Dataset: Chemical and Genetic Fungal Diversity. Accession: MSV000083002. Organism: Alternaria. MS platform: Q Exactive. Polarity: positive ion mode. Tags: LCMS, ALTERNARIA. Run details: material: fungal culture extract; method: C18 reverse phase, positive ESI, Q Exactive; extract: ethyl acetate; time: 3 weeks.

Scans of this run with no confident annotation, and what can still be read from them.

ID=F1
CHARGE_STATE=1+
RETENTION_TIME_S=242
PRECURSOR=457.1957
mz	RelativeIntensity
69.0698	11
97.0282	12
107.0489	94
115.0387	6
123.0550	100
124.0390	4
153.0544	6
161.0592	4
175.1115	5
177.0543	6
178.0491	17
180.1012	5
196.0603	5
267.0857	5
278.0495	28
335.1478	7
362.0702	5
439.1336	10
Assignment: Tentative composition C24H29N2O7+. This scan alone may not settle the call.
Peak assignments: 335.1478 C18H23O6+; 267.0857 C13H15O6+; 196.0603 C9H10NO4+; 180.1012 C10H14NO2+; 178.0491 C9H8NO3+; 177.0543 C10H9O3+; 175.1115 C12H15O+; 161.0592 C10H9O2+; 153.0544 C8H9O3+; 124.0390 C6H6NO2+; 123.0550 C6H7N2O+; 115.0387 C5H7O3+; 107.0489 C7H7O+; 97.0282 C5H5O2+; 69.0698 C5H9+

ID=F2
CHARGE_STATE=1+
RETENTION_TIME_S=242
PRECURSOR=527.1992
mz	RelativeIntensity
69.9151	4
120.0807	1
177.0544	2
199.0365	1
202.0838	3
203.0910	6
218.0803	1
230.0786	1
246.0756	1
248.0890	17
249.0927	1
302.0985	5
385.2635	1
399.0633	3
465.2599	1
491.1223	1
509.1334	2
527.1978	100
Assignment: Tentative composition C25H32N2NaO9+. This ion alone may not settle the call.
Peak assignments: 527.1978 precursor; 302.0985 C14H17NNaO5+; 248.0890 C11H15NNaO4+; 246.0756 C13H12NO4+; 230.0786 C11H13NNaO3+; 218.0803 C12H12NO3+; 203.0910 C9H15O5+; 202.0838 C10H13NNaO2+; 199.0365 C10H8NaO3+; 177.0544 C10H9O3+; 120.0807 C8H10N+

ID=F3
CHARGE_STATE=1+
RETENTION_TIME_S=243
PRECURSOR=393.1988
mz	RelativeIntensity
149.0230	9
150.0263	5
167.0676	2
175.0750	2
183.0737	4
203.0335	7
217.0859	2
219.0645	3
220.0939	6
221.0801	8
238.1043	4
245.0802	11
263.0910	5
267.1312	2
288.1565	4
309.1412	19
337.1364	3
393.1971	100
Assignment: Ion C18H30N2NaO6+, likely [M+Na]+ of C18H30N2O6; structure open. This scan alone may not settle the call.
Ranked candidates for C18H30N2O6 [M+Na]+: 0.06 CC(C)OCCOCc1ccc(OCC(O)CN(N=O)C(C)C)cc1O (in silico); 0.03 CC(C)OCCOCc1ccc(OCC(O)CN(N=O)C(C)C)c(O)c1 (in silico); 0.03 CC(CO)OCCOCc1ccc(OCC(O)CN(N=O)C(C)C)cc1 (in silico); 0.88 none of these
Peak assignments: 393.1971 precursor; 337.1364 C14H22N2NaO6+ loss of C4H8; 309.1412 C13H22N2NaO5+ loss of C5H8O; 288.1565 C15H23NNaO3+; 267.1312 C11H20N2NaO4+; 238.1043 C10H17NNaO4+; 221.0801 C12H13O4+; 220.0939 C10H15NNaO3+; 203.0335 C11H7O4+; 183.0737 C6H12N2NaO3+; 175.0750 C11H11O2+; 167.0676 C7H12NaO3+; 149.0230 C8H5O3+

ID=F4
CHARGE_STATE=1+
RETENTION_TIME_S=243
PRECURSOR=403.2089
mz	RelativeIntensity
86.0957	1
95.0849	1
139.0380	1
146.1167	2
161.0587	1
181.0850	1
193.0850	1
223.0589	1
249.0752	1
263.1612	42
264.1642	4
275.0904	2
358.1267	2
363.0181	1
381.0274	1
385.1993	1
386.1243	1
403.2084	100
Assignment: Ion C21H32NaO6+, likely [M+Na]+ of C21H32O6; structure open.
Ranked candidates for C21H32O6 [M+Na]+: 0.14 Tricycloalterfurene C, CC(=CC1CC2(C)OC3=C(CC2O1)C(=O)CCC3O)CCC(O)C(C)(C)O; 0.13 Tricycloalterfurene D, CC(=CC1CC2(C)OC3=C(CC2O1)C(=O)C(O)CC3)CCC(O)C(C)(C)O; 0.06 CC1CC(=O)C2=C(O1)OC1(C)CCC3(O)C(C)(C)C(O)CC(O)C3(C)C1C2; 0.67 none of these
Peak assignments: 403.2084 precursor; 263.1612 C14H24NaO3+

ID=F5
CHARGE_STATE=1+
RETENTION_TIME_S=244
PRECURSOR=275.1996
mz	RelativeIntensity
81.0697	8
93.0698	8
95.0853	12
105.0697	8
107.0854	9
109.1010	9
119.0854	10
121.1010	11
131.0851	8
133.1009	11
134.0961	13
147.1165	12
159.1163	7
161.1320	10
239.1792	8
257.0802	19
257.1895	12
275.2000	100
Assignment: Mass differences fit H2O to 257.1895, 2 H2O to 239.1792. Fragments with one fitting formula: 161.1320 C12H17+, 159.1163 C12H15+, 147.1165 C11H15+, 133.1009 C10H13+, 131.0851 C10H11+, 119.0854 C9H11+, 109.1010 C8H13+, 107.0854 C8H11+, 105.0697 C8H9+, 95.0853 C7H11+, 93.0698 C7H9+, 81.0697 C6H9+.

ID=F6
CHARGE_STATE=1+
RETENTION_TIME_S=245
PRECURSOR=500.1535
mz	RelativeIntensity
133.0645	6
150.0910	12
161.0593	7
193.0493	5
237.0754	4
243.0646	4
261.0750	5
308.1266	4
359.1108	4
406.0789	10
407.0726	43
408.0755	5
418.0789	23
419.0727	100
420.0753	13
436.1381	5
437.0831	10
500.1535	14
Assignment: Ion formula C25H26NO10+; adduct and structure open. This scan alone may not settle the call.

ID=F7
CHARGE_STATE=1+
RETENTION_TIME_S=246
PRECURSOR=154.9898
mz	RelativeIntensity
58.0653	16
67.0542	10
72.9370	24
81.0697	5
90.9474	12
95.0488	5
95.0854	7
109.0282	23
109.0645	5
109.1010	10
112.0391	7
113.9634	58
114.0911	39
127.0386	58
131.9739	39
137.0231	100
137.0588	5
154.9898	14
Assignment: Likely iron adduct ion: FeC4H7N2O+. This scan alone may not settle the call.

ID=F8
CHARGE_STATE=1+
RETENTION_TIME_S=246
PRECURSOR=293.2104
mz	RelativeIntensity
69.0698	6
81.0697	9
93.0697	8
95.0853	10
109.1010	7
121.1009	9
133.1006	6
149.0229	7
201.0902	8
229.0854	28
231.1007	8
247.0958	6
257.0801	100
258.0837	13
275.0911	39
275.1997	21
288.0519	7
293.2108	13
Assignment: Ion formula C18H29O3+; adduct and structure open. Some main peaks are unassigned, so the spectrum may be mixed.

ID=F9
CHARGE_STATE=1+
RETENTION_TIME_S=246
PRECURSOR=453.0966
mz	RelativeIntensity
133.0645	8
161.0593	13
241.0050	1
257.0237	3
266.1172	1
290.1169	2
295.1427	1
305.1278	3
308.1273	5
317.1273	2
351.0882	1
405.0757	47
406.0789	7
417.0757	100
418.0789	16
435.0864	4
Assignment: Tentative composition C21H23Cl2N2O5+.
Peak assignments: 417.0757 C21H19Cl2N2O3+ loss of 2 H2O; 405.0757 C20H19Cl2N2O3+ loss of CH4O2; 308.1273 C19H18NO3+; 161.0593 C10H9O2+; 133.0645 C9H9O+

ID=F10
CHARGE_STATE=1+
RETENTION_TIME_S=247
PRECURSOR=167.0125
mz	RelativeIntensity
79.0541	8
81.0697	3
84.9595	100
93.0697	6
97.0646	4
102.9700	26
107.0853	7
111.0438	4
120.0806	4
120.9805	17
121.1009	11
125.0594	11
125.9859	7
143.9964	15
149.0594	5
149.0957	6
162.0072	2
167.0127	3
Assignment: Reads as inorganic or metal-containing ion.

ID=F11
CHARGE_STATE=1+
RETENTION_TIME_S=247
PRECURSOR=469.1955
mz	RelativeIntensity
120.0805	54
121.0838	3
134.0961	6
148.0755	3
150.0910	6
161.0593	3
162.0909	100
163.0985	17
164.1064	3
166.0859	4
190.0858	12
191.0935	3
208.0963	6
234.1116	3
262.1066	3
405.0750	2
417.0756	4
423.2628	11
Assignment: Formula candidates: C25H29N2O7+, score 0.72. If right, neutral C25H28N2O7, [M+H]+. Under C25H29N2O7+: main product ions: 208.0963 C11H14NO3+, 190.0858 C11H12NO2+, 162.0909 C10H12NO+, 150.0910 C9H12NO+, 134.0961 C9H12N+, 120.0805 C8H10N+.

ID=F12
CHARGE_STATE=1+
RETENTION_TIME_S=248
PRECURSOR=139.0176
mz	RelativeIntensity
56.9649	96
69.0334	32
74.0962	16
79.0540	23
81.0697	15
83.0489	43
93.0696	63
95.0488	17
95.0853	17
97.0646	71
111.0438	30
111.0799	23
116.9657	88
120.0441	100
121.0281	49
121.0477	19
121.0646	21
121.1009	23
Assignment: Likely calcium adduct ion: CaC4H7N2O+. This scan alone may not settle the call.

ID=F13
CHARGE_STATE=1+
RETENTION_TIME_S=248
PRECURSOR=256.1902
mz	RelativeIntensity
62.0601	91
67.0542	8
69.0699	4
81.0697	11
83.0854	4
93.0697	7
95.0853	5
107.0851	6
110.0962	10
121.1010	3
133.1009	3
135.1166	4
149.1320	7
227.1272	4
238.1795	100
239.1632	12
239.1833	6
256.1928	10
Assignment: Tentatively the lipid NAE 12:2;O (C14H25NO3, [M+H]+).
Peak assignments: 256.1928 precursor; 239.1632 C14H23O3+ loss of NH3; 238.1795 C14H24NO2+ loss of H2O; 149.1320 C11H17+; 135.1166 C10H15+; 110.0962 C7H12N+; 107.0851 C8H11+; 95.0853 C7H11+; 93.0697 C7H9+; 83.0854 C6H11+; 81.0697 C6H9+; 67.0542 C5H7+; 62.0601 C2H8NO+

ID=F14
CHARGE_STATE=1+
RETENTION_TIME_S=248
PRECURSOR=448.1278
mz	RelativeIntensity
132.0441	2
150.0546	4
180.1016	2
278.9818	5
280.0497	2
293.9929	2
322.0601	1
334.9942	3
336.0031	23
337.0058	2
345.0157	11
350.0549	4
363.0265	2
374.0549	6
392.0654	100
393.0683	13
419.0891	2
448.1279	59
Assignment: Reads as metal adduct ion.

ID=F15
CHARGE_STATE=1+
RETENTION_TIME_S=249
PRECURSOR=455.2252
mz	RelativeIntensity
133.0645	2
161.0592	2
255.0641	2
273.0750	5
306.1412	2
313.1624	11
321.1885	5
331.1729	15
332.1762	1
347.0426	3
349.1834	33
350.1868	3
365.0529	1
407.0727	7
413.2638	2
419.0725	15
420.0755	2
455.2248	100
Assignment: Ion C22H32N4NaO5+, likely [M+Na]+ of C22H32N4O5; structure open. This scan alone may not settle the call.
Ranked candidates for C22H32N4O5 [M+Na]+: 0.37 CC(C)CC1NC(=O)C(C)N(C)C(=O)CNC(=O)C(C(O)c2ccccc2)N(C)C1=O; 0.63 none of these
Peak assignments: 455.2248 precursor; 349.1834 C15H26N4NaO4+; 331.1729 C15H24N4NaO3+; 321.1885 C14H26N4NaO3+; 313.1624 C15H22N4NaO2+; 306.1412 C13H21N3NaO4+; 273.0750 C15H13O5+; 255.0641 C15H11O4+; 161.0592 C10H9O2+; 133.0645 C9H9O+
